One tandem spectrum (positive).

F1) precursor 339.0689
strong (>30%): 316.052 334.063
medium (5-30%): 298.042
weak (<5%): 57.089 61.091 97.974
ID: Likely inorganic or metal-containing ion. This scan alone may not settle the call. Elutes at 280 s. Energy setting: 20.

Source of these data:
Acquired on: Thermo Q Exactive HF hybrid Orbitrap
Run type: pooled QC
Sample: material: Phytoplankton
Title: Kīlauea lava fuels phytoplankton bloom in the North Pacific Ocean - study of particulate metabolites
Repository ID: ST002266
